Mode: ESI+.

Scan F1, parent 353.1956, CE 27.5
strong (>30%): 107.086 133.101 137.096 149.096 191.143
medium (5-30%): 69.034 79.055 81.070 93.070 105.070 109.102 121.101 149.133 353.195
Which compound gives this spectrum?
Losses from the precursor: C6H10O5 to 191.143. Ranked ion formulas (unconfirmed): C19H29O6+ (96% of fragment height). Top candidate: [M+H]+ of C19H28O6. If C19H29O6+: assigned ions: 191.143 C13H19O+, 149.133 C11H17+, 149.096 C10H13O+, 137.096 C9H13O+, 133.101 C10H13+, 121.101 C9H13+, 109.102 C8H13+, 107.086 C8H11+, 105.070 C8H9+, 93.070 C7H9+, 81.070 C6H9+, 79.055 C6H7+, 69.034 C4H5O+. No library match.

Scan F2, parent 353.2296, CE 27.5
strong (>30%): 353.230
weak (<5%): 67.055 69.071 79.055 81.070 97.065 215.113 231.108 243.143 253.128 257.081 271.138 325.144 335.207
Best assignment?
Small ions: 97.065 C6H9O+, 81.070 C6H9+, 79.055 C6H7+. Formula: undetermined. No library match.

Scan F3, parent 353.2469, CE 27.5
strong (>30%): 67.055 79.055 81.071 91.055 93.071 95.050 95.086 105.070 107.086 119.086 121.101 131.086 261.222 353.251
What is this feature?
Small ions: 131.086 C10H11+, 121.101 C9H13+, 119.086 C9H11+, 107.086 C8H11+, 105.070 C8H9+, 95.086 C7H11+, 95.050 C6H7O+, 93.071 C7H9+, 91.055 C7H7+, 81.071 C6H9+. Commonly read as 91.055 (benzyl or tropylium), though other structures fit. Formula: undetermined. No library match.

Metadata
Organism listed for the study: Hydrangea macrophylla
MS platform: Q Exactive
Project: Reference metabolome of Hydrangea macrophylla, several tissues, redundant spectra removed
